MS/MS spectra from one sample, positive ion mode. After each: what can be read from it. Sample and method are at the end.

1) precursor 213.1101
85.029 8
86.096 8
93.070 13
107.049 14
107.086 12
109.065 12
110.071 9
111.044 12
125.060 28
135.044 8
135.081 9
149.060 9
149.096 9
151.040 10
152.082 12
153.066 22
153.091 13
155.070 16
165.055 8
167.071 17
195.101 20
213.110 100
Low-mass fragments fit 167.071 C9H11O3+, 155.070 C8H11O3+, 153.066 C7H9N2O2+, 152.082 C7H10N3O+, 111.044 C6H7O2+, 110.071 C5H8N3+, 107.049 C7H7O+. Possible markers: 110.071 (histidine immonium). RT 31 s.

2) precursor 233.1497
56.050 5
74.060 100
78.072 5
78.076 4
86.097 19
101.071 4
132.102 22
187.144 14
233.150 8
Likely formula C10H20N2O4 ([M+H]+, ion C10H21N2O4+). Class: Carboxylic acids and derivatives. Confidence 0.98. RT 31 s.
Ranked candidates for C10H20N2O4 [M+H]+: Threonylleucine, CC(C)CC(NC(=O)C(N)C(C)O)C(=O)O 0.30; Thr-Ile, CCC(C)C(NC(=O)C(N)C(C)O)C(=O)O 0.10; other 0.60
Assigned peaks: 56.050 C3H6N+ (loss of C7H15NO4); 74.060 C3H8NO+ (loss of C7H13NO3); 86.097 C5H12N+ (loss of C5H9NO4); 101.071 C4H9N2O+ (loss of C6H12O3); 132.102 C6H14NO2+ (loss of C4H7NO2); 187.144 C9H19N2O2+ (loss of CH2O2); 233.150 C10H21N2O4+ (precursor)

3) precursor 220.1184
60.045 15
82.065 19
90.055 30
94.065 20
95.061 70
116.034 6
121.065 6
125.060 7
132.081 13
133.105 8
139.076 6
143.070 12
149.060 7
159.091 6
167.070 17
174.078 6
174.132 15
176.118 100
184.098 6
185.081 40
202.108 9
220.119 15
The ion is C9H18NO5+. This scan alone may not settle the call. Much of the strong signal is not assigned to this ion. RT 32 s.

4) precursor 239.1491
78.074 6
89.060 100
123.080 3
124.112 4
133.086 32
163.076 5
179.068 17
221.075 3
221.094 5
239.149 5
Likely pentaethylene glycol, OCCOCCOCCOCCOCCO (C10H22O6, [M+H]+). Confidence 0.77. RT 34 s.
Ranked candidates for C10H22O6 [M+H]+: pentaethylene glycol, OCCOCCOCCOCCOCCO 0.77; other 0.23
Assigned peaks: 89.060 C4H9O2+ (piece *CCOCCO); 133.086 C6H13O3+ (piece *CCOCCOCCO); 239.149 C10H23O6+ (precursor)

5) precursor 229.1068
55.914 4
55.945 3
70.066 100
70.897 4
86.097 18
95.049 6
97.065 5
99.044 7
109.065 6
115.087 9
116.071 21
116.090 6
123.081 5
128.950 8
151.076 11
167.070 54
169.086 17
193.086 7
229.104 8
Precursor loses C2H4O2 to 169.086. Low-mass fragments fit 169.086 C9H13O3+, 151.076 C9H11O2+, 109.065 C7H9O+, 99.044 C5H7O2+, 95.049 C6H7O+, 86.097 C5H12N+, 70.066 C4H8N+. Possible markers: 86.097 (leucine or isoleucine immonium), 70.066 (proline immonium). RT 35 s.

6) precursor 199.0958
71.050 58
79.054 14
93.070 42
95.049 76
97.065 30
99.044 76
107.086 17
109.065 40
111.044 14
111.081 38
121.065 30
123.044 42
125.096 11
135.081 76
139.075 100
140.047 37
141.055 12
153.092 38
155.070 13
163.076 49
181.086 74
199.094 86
Precursor loses H2O to 181.086, 2 H2O to 163.076, C2H4O2 to 139.075, CH2O2 + H2O to 135.081. Low-mass fragments fit 155.070 C8H11O3+, 141.055 C7H9O3+, 139.075 C8H11O2+, 135.081 C9H11O+, 125.096 C8H13O+, 123.044 C7H7O2+, 121.065 C8H9O+, 111.081 C7H11O+, 111.044 C6H7O2+, 109.065 C7H9O+, 107.086 C8H11+, 99.044 C5H7O2+, 97.065 C6H9O+, 95.049 C6H7O+, 93.070 C7H9+, 79.054 C6H7+, 71.050 C4H7O+. RT 36 s.

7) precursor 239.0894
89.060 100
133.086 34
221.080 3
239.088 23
Likely formula C10H16O5 ([M+Na]+, ion C10H16NaO5+). This scan alone may not settle the call. Confidence 0.87. RT 44 s.
Assigned peaks: 89.060 C4H9O2+ (loss of C6H7NaO3); 133.086 C6H13O3+ (loss of C4H3NaO2); 239.088 C10H16NaO5+ (precursor)

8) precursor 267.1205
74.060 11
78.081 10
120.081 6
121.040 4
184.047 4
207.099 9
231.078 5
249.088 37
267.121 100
Precursor loses C2H4O2 to 207.099. Low-mass fragments fit 120.081 C8H10N+, 74.060 C3H8NO+. Possible markers: 120.081 (phenylalanine immonium). RT 52 s.

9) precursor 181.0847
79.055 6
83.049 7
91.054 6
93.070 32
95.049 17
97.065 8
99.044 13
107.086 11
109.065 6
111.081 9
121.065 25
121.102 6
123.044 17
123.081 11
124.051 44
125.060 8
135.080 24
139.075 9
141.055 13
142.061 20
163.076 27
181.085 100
Best ion formula, uncertain: C10H13O3+. Confidence 0.85. RT 57 s.
Assigned peaks: 79.055 C6H7+ (loss of C4H6O3); 83.049 C5H7O+ (loss of C5H6O2); 91.054 C7H7+ (loss of C3H6O3); 93.070 C7H9+ (loss of C3H4O3); 95.049 C6H7O+ (loss of C4H6O2); 97.065 C6H9O+ (loss of C4H4O2); 99.044 C5H7O2+ (loss of C5H6O); 107.086 C8H11+ (loss of C2H2O3); 109.065 C7H9O+ (loss of C3H4O2); 111.081 C7H11O+ (loss of C3H2O2); 121.065 C8H9O+ (loss of C2H4O2); 123.044 C7H7O2+ (loss of C3H6O); 123.081 C8H11O+ (loss of C2H2O2); 125.060 C7H9O2+ (loss of C3H4O); 135.080 C9H11O+ (loss of CH2O2); 139.075 C8H11O2+ (loss of C2H2O); 141.055 C7H9O3+ (loss of C3H4); 163.076 C10H11O2+ (loss of H2O); 181.085 C10H13O3+ (precursor)

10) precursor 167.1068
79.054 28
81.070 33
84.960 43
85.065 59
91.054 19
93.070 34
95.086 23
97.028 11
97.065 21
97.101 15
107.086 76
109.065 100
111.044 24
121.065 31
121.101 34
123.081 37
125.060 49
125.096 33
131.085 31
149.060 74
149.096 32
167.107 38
Likely formula C10H14O2 ([M+H]+, ion C10H15O2+). Confidence 0.85. RT 62 s.
Assigned peaks: 79.054 C6H7+ (loss of C4H8O2); 81.070 C6H9+ (loss of C4H6O2); 85.065 C5H9O+ (loss of C5H6O); 91.054 C7H7+ (loss of C3H8O2); 93.070 C7H9+ (loss of C3H6O2); 95.086 C7H11+ (loss of C3H4O2); 97.028 C5H5O2+ (loss of C5H10); 97.065 C6H9O+ (loss of C4H6O); 97.101 C7H13+ (loss of C3H2O2); 107.086 C8H11+ (loss of C2H4O2); 109.065 C7H9O+ (loss of C3H6O); 111.044 C6H7O2+ (loss of C4H8); 121.065 C8H9O+ (loss of C2H6O); 121.101 C9H13+ (loss of CH2O2); 123.081 C8H11O+ (loss of C2H4O); 125.060 C7H9O2+ (loss of C3H6); 125.096 C8H13O+ (loss of C2H2O); 131.085 C10H11+ (loss of 2 H2O); 149.096 C10H13O+ (loss of H2O); 167.107 C10H15O2+ (precursor)

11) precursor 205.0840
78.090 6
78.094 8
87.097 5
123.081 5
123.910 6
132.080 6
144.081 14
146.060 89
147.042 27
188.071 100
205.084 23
Best ion formula, uncertain: C10H14NaO3+. Another ion of the same compound would help confirm this. Much of the strong signal is not assigned to this ion. RT 66 s.

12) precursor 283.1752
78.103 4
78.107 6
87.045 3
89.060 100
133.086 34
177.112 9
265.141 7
Likely Hexaethylene glycol, OCCOCCOCCOCCOCCOCCO (C12H26O7, [M+H]+). Confidence 0.82. RT 89 s.
Ranked candidates for C12H26O7 [M+H]+: Hexaethylene glycol, OCCOCCOCCOCCOCCOCCO 0.82; other 0.18
Assigned peaks: 89.060 C4H9O2+ (piece *CCOCCO); 133.086 C6H13O3+ (piece *CCOCCOCCO); 177.112 C8H17O4+ (piece *CCOCCOCCOCCO)

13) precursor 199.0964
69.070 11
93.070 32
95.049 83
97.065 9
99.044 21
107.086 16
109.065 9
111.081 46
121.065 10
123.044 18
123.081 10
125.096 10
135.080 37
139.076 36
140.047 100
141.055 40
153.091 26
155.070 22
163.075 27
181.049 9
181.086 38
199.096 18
Likely formula C10H14O4 ([M+H]+, ion C10H15O4+). This scan alone may not settle the call. Confidence 0.81. RT 94 s.
Assigned peaks: 69.070 C5H9+ (loss of C5H6O4); 93.070 C7H9+ (loss of C3H6O4); 95.049 C6H7O+ (loss of C4H8O3); 97.065 C6H9O+ (loss of C4H6O3); 99.044 C5H7O2+ (loss of C5H8O2); 107.086 C8H11+ (loss of C2H4O4); 109.065 C7H9O+ (loss of C3H6O3); 111.081 C7H11O+ (loss of C3H4O3); 121.065 C8H9O+ (loss of C2H6O3); 123.044 C7H7O2+ (loss of C3H8O2); 123.081 C8H11O+ (loss of C2H4O3); 125.096 C8H13O+ (loss of C2H2O3); 135.080 C9H11O+ (loss of CH2O2 + H2O); 139.076 C8H11O2+ (loss of C2H4O2); 140.047 C7H8O3+•; 141.055 C7H9O3+ (loss of C3H6O); 153.091 C9H13O2+ (loss of CH2O2); 155.070 C8H11O3+ (loss of C2H4O); 163.075 C10H11O2+ (loss of 2 H2O); 181.086 C10H13O3+ (loss of H2O); 199.096 C10H15O4+ (precursor)

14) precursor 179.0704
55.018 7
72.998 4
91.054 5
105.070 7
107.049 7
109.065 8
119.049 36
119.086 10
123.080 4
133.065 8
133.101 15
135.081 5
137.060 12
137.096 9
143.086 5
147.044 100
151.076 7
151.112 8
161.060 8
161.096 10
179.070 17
[M+H]+ of C10H10O3; a weak lead is Methyl 4-hydroxycinnamate, COC(=O)C=Cc1ccc(O)cc1 or something close to it. Confidence 0.53. RT 94 s.
Ranked candidates for C10H10O3 [M+H]+: Methyl 4-hydroxycinnamate, COC(=O)C=Cc1ccc(O)cc1 0.39; Coniferyl aldehyde, COc1cc(C=CC=O)ccc1O 0.07; other 0.54
Assigned peaks: 55.018 C3H3O+ (loss of C7H8O2); 91.054 C7H7+ (loss of C3H4O3); 105.070 C8H9+ (loss of C2H2O3); 107.049 C7H7O+ (loss of C3H4O2); 109.065 C7H9O+ (loss of C3H2O2); 119.049 C8H7O+ (loss of C2H4O2); 123.080 C8H11O+ (loss of C2O2); 133.065 C9H9O+ (loss of CH2O2); 135.081 C9H11O+ (loss of CO2); 137.060 C8H9O2+ (loss of C2H2O); 147.044 C9H7O2+ (loss of CH4O); 151.076 C9H11O2+ (loss of CO); 161.060 C10H9O2+ (loss of H2O); 179.070 C10H11O3+ (precursor)

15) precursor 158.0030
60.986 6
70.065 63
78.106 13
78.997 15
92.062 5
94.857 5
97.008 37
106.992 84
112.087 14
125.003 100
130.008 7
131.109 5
Unknown. RT 105 s.

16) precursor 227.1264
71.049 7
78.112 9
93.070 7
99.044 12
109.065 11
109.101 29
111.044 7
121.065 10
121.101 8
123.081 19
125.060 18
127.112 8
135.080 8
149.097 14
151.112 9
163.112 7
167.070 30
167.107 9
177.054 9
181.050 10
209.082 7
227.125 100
Best ion formula, uncertain: C10H20NaO4+. The call may need more than this one scan. Confidence 0.53. RT 108 s.
Assigned peaks: 71.049 C4H7O+ (loss of C6H13NaO3); 93.070 C7H9+ (loss of C3H11NaO4); 99.044 C5H7O2+ (loss of C5H13NaO2); 109.065 C7H9O+ (loss of C3H11NaO3); 109.101 C8H13+ (loss of C2H7NaO4); 111.044 C6H7O2+ (loss of C4H13NaO2); 121.065 C8H9O+ (loss of C2H11NaO3); 121.101 C9H13+ (loss of CH7NaO4); 123.081 C8H11O+ (loss of C2H9NaO3); 125.060 C7H9O2+ (loss of C3H11NaO2); 127.112 C8H15O+ (loss of C2H5NaO3); 135.080 C9H11O+ (loss of CH9NaO3); 149.097 C10H13O+ (loss of H7NaO3); 151.112 C10H15O+ (loss of H5NaO3); 167.107 C10H15O2+ (loss of H5NaO2); 227.125 C10H20NaO4+ (precursor)

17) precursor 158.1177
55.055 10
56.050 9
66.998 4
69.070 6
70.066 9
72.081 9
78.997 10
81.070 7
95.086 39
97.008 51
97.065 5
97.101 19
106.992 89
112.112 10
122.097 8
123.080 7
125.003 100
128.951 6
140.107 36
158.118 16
The ion is C8H16NO2+. Much of the strong signal is not assigned to this ion. RT 113 s.

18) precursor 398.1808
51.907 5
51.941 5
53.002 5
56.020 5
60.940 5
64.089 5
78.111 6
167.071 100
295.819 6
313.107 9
Best ion formula, uncertain: C19H28NO8+. Confidence 0.76. RT 114 s.
Assigned peaks: 53.002 C3HO+; 167.071 C9H11O3+; 313.107 C18H17O5+ (loss of CH11NO3)

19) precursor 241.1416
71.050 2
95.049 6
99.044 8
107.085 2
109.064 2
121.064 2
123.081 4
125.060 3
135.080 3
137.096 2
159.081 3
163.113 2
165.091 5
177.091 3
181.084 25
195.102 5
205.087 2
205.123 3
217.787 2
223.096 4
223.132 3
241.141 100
Best ion formula, uncertain: C11H22NaO4+. This scan alone may not settle the call. Confidence 0.80. RT 114 s.
Assigned peaks: 71.050 C4H7O+ (loss of C7H15NaO3); 95.049 C6H7O+ (loss of C5H15NaO3); 99.044 C5H7O2+ (loss of C6H15NaO2); 107.085 C8H11+ (loss of C3H11NaO4); 109.064 C7H9O+ (loss of C4H13NaO3); 121.064 C8H9O+ (loss of C3H13NaO3); 123.081 C8H11O+ (loss of C3H11NaO3); 125.060 C7H9O2+ (loss of C4H13NaO2); 135.080 C9H11O+ (loss of C2H11NaO3); 137.096 C9H13O+ (loss of C2H9NaO3); 163.113 C11H15O+ (loss of H7NaO3); 181.084 C8H14NaO3+ (loss of C3H8O); 241.141 C11H22NaO4+ (precursor)

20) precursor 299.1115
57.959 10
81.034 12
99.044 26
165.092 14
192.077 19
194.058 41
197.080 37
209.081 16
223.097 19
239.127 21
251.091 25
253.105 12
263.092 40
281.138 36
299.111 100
Best ion formula, uncertain: C14H19O7+. This scan alone may not settle the call. Confidence 0.72. RT 116 s.
Assigned peaks: 81.034 C5H5O+; 99.044 C5H7O2+; 165.092 C10H13O2+ (loss of C4H6O5); 192.077 C11H12O3+•; 194.058 C10H10O4+•; 197.080 C10H13O4+ (loss of C4H6O3); 209.081 C11H13O4+ (loss of C3H6O3); 223.097 C12H15O4+ (loss of C2H4O3); 251.091 C13H15O5+ (loss of CH4O2); 263.092 C14H15O5+ (loss of 2 H2O); 299.111 C14H19O7+ (precursor)

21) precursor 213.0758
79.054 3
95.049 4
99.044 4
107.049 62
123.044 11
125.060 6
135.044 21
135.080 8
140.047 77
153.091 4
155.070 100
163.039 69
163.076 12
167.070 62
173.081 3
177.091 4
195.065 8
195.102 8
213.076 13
Likely Danielone, COc1cc(C(=O)CO)cc(OC)c1O (C10H12O5, [M+H]+). Class: Organooxygen compounds. Confidence 0.74. RT 118 s.
Ranked candidates for C10H12O5 [M+H]+: Danielone, COc1cc(C(=O)CO)cc(OC)c1O 0.74; other 0.26
Assigned peaks: 95.049 C6H7O+ (loss of C4H6O4); 107.049 C7H7O+ (loss of C3H6O4); 123.044 C7H7O2+ (loss of C3H6O3); 125.060 C7H9O2+ (loss of C3H4O3); 135.044 C8H7O2+ methylenedioxybenzyl or methoxybenzoyl; 135.080 C9H11O+ (loss of CH2O4); 140.047 C7H8O3+•; 155.070 C8H11O3+ (piece *c1cc(OC)c(O)c(OC)c1); 163.039 C9H7O3+ (loss of CH6O2); 167.070 C9H11O3+ (loss of CH2O2); 195.065 C10H11O4+ (loss of H2O); 213.076 C10H13O5+ (precursor)

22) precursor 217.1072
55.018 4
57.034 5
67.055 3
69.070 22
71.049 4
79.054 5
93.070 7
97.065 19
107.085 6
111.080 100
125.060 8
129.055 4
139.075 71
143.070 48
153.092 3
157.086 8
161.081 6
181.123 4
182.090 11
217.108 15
Best ion formula, uncertain: C10H17O5+. Confidence 0.86. RT 125 s.
Assigned peaks: 55.018 C3H3O+ (loss of C7H14O4); 57.034 C3H5O+ (loss of C7H12O4); 69.070 C5H9+ (loss of C5H8O5); 79.054 C6H7+ (loss of C4H10O5); 93.070 C7H9+ (loss of C3H8O5); 97.065 C6H9O+ (loss of C4H8O4); 107.085 C8H11+ (loss of C2H6O5); 111.080 C7H11O+ (loss of C3H6O4); 125.060 C7H9O2+ (loss of C3H8O3); 139.075 C8H11O2+ (loss of C2H6O3); 143.070 C7H11O3+ (loss of C3H6O2); 157.086 C8H13O3+ (loss of C2H4O2); 161.081 C7H13O4+ (loss of C3H4O); 217.108 C10H17O5+ (precursor)

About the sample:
Source: Homo sapiens
Mass spectrometer: Q Exactive
Sample: material: skin swab
Title: Pharm vs Control Skin study
